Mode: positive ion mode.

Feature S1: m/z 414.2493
{"mz": [83.049, 95.049, 95.086, 109.065, 123.081, 125.060, 143.070, 165.091, 183.102, 201.112, 301.144, 319.155, 361.165, 379.176], "intensity": [40, 33, 34, 34, 32, 39, 45, 64, 100, 40, 29, 31, 29, 50], "ann": ["C5H7O+", "C6H7O+", "C7H11+", "C7H9O+", "C8H11O+", "C7H9O2+", "C7H11O3+", "C10H13O2+", "C10H15O3+", "C10H17O4+", "C18H21O4+", "C18H23O5+", "", ""]}
-> Ion C21H36NO7+, likely [M+H]+ of C21H35NO7; structure open. Confidence 0.87. It comes off at 6.9 min.

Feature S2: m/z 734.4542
{"mz": [87.044, 89.060, 97.101, 99.044, 125.096, 133.086, 177.113, 184.074, 197.117, 215.128, 241.145, 259.155, 303.181, 347.206], "intensity": [4, 30, 6, 3, 6, 15, 4, 3, 3, 100, 4, 19, 18, 6], "ann": ["C4H7O2+", "C4H9O2+", "C7H13+", "", "C8H13O+", "C6H13O3+", "C8H17O4+", "", "", "C11H19O4+", "", "C13H23O5+", "C15H27O6+", "C17H31O7+"]}
-> Ion C33H68NO16+, likely [M+NH4]+ of C33H64O16; structure open. Confidence 0.87. It comes off at 7.0 min.

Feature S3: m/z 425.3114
{"mz": [95.049, 107.086, 109.065, 115.075, 117.091, 119.086, 123.080, 133.101, 145.101, 175.008, 175.133, 287.129, 301.144, 347.149], "intensity": [8, 7, 8, 11, 100, 7, 7, 7, 7, 7, 29, 7, 7, 7], "ann": ["C6H7O+", "C8H11+", "C7H9O+", "C6H11O2+", "C6H13O2+", "C9H11+", "C8H11O+", "C10H13+", "C11H13+", "", "C9H19O3+", "", "", ""]}
-> Likely PPG (7), CC(O)COC(C)COC(C)COC(C)COC(C)COC(C)COC(C)CO or a close isomer (C21H44O8, [M+H]+). Class: Organooxygen compounds. Confidence 0.75. It comes off at 7.0 min.
Possible structures for C21H44O8 [M+H]+ (probability): PPG (7), CC(O)COC(C)COC(C)COC(C)COC(C)COC(C)COC(C)CO, p=0.28; CC(O)COCC(C)OCC(C)OCC(C)OCC(C)OCC(C)OCC(C)O, p=0.05; OCCCOCCCOCCCOCCCOCCCOCCCOCCCO, p=0.04; something else, p=0.63

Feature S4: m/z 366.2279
{"mz": [137.060, 163.076, 168.138, 181.086, 285.149, 294.058, 303.159, 313.181, 330.210, 331.154, 331.191, 348.218, 349.165, 366.229], "intensity": [5, 10, 8, 13, 6, 6, 10, 5, 5, 12, 8, 38, 17, 100], "ann": ["C8H9O2+", "C10H11O2+", "C10H18NO+", "C10H13O3+", "C18H21O3+", "", "C18H23O4+", "C20H25O3+", "", "", "C20H27O4+", "C20H30NO4+", "", "C20H32NO5+ precursor"]}
-> Ion formula probably C20H32NO5+. Confidence 0.69. It comes off at 7.0 min.

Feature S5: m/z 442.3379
{"mz": [99.081, 101.096, 115.076, 117.055, 117.091, 131.071, 157.123, 175.133, 233.175, 251.185, 291.217, 407.164, 425.312], "intensity": [6, 4, 13, 4, 100, 2, 2, 43, 16, 3, 3, 3, 11], "ann": ["C6H11O+", "", "C6H11O2+", "", "C6H13O2+", "", "", "C9H19O3+", "C12H25O4+", "", "", "", "C21H45O8+"]}
-> [M+NH4]+ of C21H44O8; best candidate, uncertain: PPG (7), CC(O)COC(C)COC(C)COC(C)COC(C)COC(C)COC(C)CO. Class: Organooxygen compounds. Confidence 0.67. It comes off at 7.0 min.
Possible structures for C21H44O8 [M+NH4]+ (probability): PPG (7), CC(O)COC(C)COC(C)COC(C)COC(C)COC(C)COC(C)CO, p=0.67; CC(O)COCC(C)OCC(C)OCC(C)OCC(C)OCC(C)OCC(C)O, p=0.04; something else, p=0.29

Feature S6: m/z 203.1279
{"mz": [79.054, 81.070, 83.086, 93.070, 97.101, 107.086, 125.096, 135.081, 143.107, 153.091, 157.122, 171.102, 189.112, 203.128], "intensity": [7, 6, 19, 7, 79, 29, 100, 21, 3, 15, 7, 4, 3, 32], "ann": ["C6H7+", "C6H9+", "C6H11+", "C7H9+", "C7H13+", "C8H11+", "C8H13O+", "C9H11O+", "", "C9H13O2+", "C9H17O2+", "C9H15O3+", "", "C10H19O4+ precursor"]}
-> Tentatively COC(=O)CCCCCCCC(=O)O or a related isomer (C10H18O4, [M+H]+). Confidence 0.52. It comes off at 7.1 min.
Possible structures for C10H18O4 [M+H]+ (probability): COC(=O)CCCCCCCC(=O)O, p=0.39; Sebacic acid, O=C(O)CCCCCCCCC(=O)O, p=0.09; something else, p=0.52

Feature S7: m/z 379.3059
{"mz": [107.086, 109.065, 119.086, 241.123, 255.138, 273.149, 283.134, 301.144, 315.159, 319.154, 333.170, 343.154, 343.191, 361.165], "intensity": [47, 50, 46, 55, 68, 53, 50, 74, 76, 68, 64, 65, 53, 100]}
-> Ion formula probably C20H43O6+. The call may need more than this one scan. It comes off at 7.2 min.

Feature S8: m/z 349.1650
{"mz": [151.076, 157.102, 207.138, 229.123, 243.139, 257.154, 271.134, 285.149, 285.185, 303.160, 317.112, 331.154, 331.191, 349.164], "intensity": [83, 32, 43, 34, 35, 31, 37, 44, 35, 44, 35, 62, 88, 100], "ann": ["C9H11O2+", "C12H13+", "C13H19O2+", "C15H17O2+", "C16H19O2+", "C17H21O2+", "C17H19O3+", "C18H21O3+", "", "C18H23O4+", "", "C19H23O5+", "", "C19H25O6+ precursor"]}
-> Ion C19H25O6+, likely [M+H]+ of C19H24O6; structure open. Confidence 0.85. It comes off at 7.2 min.

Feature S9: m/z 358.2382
{"mz": [203.107, 214.159, 229.183, 231.103, 263.128, 281.139, 291.123, 295.154, 298.218, 309.133, 323.149, 323.186, 341.160, 358.238], "intensity": [4, 25, 100, 4, 6, 6, 4, 5, 4, 5, 7, 4, 5, 90], "ann": ["", "C15H20N+", "C16H23N+•", "", "", "", "", "", "C20H28NO+", "", "", "", "", "C22H32NO3+ precursor"]}
-> Ion formula probably C22H32NO3+. This scan alone may not settle the call. Confidence 0.77. It comes off at 7.3 min.

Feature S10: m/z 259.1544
{"mz": [79.055, 81.070, 83.086, 97.101, 107.086, 109.101, 125.096, 135.080, 171.117, 197.117, 199.112, 215.128, 231.151, 259.154], "intensity": [9, 7, 9, 26, 14, 11, 26, 9, 8, 10, 9, 100, 18, 98], "ann": ["C6H7+", "C6H9+", "C6H11+", "C7H13+", "C8H11+", "C8H13+", "C8H13O+", "C9H11O+", "", "C11H17O3+", "", "C11H19O4+", "", "C13H23O5+ precursor"]}
-> Tentatively 1,4,7-trioxacyclohexadecane-8,16-dione, O=C1CCCCCCCC(=O)OCCOCCO1 or a related isomer (C13H22O5, [M+H]+). Confidence 0.50. It comes off at 7.4 min.
Possible structures (probability): 1,4,7-trioxacyclohexadecane-8,16-dione, O=C1CCCCCCCC(=O)OCCOCCO1 as [M+H]+, p=0.32; 9-[2-(2-hydroxyethoxy)ethoxy]-9-oxononanoic acid, O=C(O)CCCCCCCC(=O)OCCOCCO as [M+H-H2O]+, p=0.05; bis(2-hydroxyethyl) nonanedioate, O=C(CCCCCCCC(=O)OCCO)OCCO as [M+H-H2O]+, p=0.04; something else, p=0.59

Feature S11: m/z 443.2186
{"mz": [81.070, 95.086, 116.071, 135.081, 161.096, 173.096, 234.113, 239.212, 290.248, 393.348, 401.208, 411.359, 425.207, 443.217], "intensity": [9, 9, 100, 15, 12, 40, 97, 46, 12, 13, 17, 11, 31, 57], "ann": ["C6H9+", "C7H11+", "C5H10NO2+", "C9H11O+", "C11H13O+", "C12H13O+", "C13H16NO3+", "", "", "", "C22H29N2O5+", "", "C24H29N2O5+", "C24H31N2O6+ precursor"]}
-> The ion is C24H31N2O6+. Class: Benzene and substituted derivatives. This scan alone may not settle the call. Confidence 0.94. It comes off at 7.4 min.

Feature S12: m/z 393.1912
{"mz": [89.060, 93.070, 95.086, 107.086, 109.101, 121.101, 133.086, 138.128, 149.024, 150.027, 315.160, 329.175, 375.181, 393.192], "intensity": [90, 39, 48, 28, 32, 28, 57, 100, 55, 46, 33, 32, 35, 69], "ann": ["C4H9O2+", "C7H9+", "C7H11+", "C8H11+", "C8H13+", "C9H13+", "C6H13O3+", "", "C8H5O3+", "", "C19H23O4+", "C20H25O4+", "C21H27O6+", "C21H29O7+ precursor"]}
-> Ion C21H29O7+, likely [M+H]+ of C21H28O7; structure open. Confidence 0.96. It comes off at 7.4 min.

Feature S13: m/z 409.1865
{"mz": [95.086, 107.086, 109.065, 157.101, 173.096, 271.134, 285.150, 313.144, 331.154, 345.170, 359.150, 377.159, 391.171, 409.187], "intensity": [37, 34, 40, 35, 37, 33, 36, 36, 40, 38, 35, 37, 41, 100], "ann": ["C7H11+", "C8H11+", "C7H9O+", "C12H13+", "C12H13O+", "C17H19O3+", "C18H21O3+", "C19H21O4+", "C19H23O5+", "C20H25O5+", "C20H23O6+", "C20H25O7+", "", "C21H29O8+ precursor"]}
-> Ion C21H29O8+, likely [M+H]+ of C21H28O8; structure open. Confidence 0.92. It comes off at 7.4 min.

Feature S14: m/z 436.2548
{"mz": [83.086, 97.101, 107.086, 111.081, 125.096, 157.086, 175.097, 189.113, 213.113, 227.128, 231.123, 245.139, 383.208, 401.218], "intensity": [30, 21, 7, 21, 36, 14, 37, 37, 75, 84, 33, 32, 28, 100], "ann": ["C6H11+", "C7H13+", "C8H11+", "C7H11O+", "C8H13O+", "C8H13O3+", "C8H15O4+", "C9H17O4+", "C11H17O4+", "C12H19O4+", "C11H19O5+", "C12H21O5+", "C20H31O7+", "C20H33O8+"]}
-> Ion formula probably C20H38NO9+. It comes off at 7.5 min.

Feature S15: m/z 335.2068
{"mz": [107.086, 119.086, 125.096, 135.081, 159.117, 215.107, 229.143, 257.153, 271.169, 289.143, 289.179, 299.164, 317.138, 317.174], "intensity": [13, 12, 15, 12, 11, 12, 100, 13, 18, 11, 17, 12, 11, 29], "ann": ["C8H11+", "C9H11+", "C8H13O+", "C9H11O+", "C12H15+", "", "C12H21O4+", "", "", "", "", "", "", ""]}
-> Tentatively O=C(O)CCCCCCCCC(=O)OCCOCCOCCO or a related isomer (C16H30O7, [M+H]+). Confidence 0.51. It comes off at 7.6 min.

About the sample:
Source given for the study: environmental samples
Acquired on: Q Exactive
Material: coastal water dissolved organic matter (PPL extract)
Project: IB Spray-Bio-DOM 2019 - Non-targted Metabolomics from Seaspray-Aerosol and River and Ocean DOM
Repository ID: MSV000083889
